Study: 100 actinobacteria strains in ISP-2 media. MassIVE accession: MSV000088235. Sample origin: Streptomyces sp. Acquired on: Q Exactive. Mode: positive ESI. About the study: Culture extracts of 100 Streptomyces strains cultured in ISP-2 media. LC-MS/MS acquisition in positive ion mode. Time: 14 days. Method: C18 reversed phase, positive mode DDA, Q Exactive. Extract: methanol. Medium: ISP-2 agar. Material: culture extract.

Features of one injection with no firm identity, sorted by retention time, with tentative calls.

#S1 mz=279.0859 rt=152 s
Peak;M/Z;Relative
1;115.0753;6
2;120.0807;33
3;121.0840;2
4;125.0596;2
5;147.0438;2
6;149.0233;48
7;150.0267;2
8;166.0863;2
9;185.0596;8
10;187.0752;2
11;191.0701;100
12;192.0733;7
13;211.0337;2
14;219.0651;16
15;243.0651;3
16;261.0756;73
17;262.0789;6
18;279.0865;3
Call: Neutral losses: H2O to 261.0756, C2H4O2 to 219.0651. By mass alone: 120.0807 C8H10N+. Commonly read as 120.0807 (phenylalanine immonium), though other structures fit. Formula: undetermined. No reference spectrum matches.

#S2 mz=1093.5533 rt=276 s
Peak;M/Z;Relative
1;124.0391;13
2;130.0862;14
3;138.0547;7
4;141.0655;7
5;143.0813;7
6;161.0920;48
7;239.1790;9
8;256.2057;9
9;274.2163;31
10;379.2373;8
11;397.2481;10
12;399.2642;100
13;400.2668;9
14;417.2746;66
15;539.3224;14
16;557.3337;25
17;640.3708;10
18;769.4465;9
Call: By mass alone: 161.0920 C6H13N2O3+, 143.0813 C6H11N2O2+, 141.0655 C6H9N2O2+. Formula: undetermined. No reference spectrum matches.

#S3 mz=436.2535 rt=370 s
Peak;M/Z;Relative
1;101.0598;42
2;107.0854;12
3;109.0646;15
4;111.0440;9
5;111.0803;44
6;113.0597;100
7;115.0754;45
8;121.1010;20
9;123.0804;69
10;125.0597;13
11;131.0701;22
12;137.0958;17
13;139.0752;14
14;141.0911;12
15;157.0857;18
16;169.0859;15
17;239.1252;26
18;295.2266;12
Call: Ion C20H38NO9+, likely [M+NH4]+ of C20H34O9; structure open. Confidence 0.90.
Assigned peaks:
  295.2266 = C18H31O3+
  169.0859 = C9H13O3+
  157.0857 = C8H13O3+
  141.0911 = C8H13O2+
  139.0752 = C8H11O2+
  137.0958 = C9H13O+
  131.0701 = C6H11O3+
  125.0597 = C7H9O2+
  121.1010 = C9H13+
  115.0754 = C6H11O2+
  113.0597 = C6H9O2+
  111.0803 = C7H11O+
  111.0440 = C6H7O2+
  109.0646 = C7H9O+
  107.0854 = C8H11+
  101.0598 = C5H9O2+

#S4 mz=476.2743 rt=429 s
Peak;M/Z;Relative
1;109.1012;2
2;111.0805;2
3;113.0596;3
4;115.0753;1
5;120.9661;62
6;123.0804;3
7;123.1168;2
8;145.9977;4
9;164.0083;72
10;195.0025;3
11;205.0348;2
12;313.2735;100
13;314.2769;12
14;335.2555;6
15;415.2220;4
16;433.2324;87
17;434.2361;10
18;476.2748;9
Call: Ion C21H44NNaO7P+, likely [M+Na]+ of C21H44NO7P; structure open. Class: Glycerophospholipids. Confidence 0.98.
Assigned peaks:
  476.2748 = precursor
  433.2324 = C19H39NaO7P+
  335.2555 = C19H36NaO3+
  313.2735 = C19H37O3+
  164.0083 = C2H8NNaO4P+

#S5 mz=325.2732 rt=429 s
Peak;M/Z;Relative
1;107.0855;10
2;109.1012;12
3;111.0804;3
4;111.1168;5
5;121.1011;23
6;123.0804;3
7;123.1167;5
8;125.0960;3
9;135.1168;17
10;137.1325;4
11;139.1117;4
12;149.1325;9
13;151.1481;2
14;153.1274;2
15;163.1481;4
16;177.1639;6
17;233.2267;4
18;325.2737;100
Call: Best ion formula, uncertain: C20H37O3+. A better scan would help confirm this. Confidence 0.82.
Assigned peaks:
  325.2737 = precursor
  233.2267 = C17H29+
  177.1639 = C13H21+
  163.1481 = C12H19+
  153.1274 = C10H17O+
  151.1481 = C11H19+
  149.1325 = C11H17+
  139.1117 = C9H15O+
  137.1325 = C10H17+
  135.1168 = C10H15+
  125.0960 = C8H13O+
  123.1167 = C9H15+
  121.1011 = C9H13+
  111.1168 = C8H15+
  111.0804 = C7H11O+
  109.1012 = C8H13+
  107.0855 = C8H11+
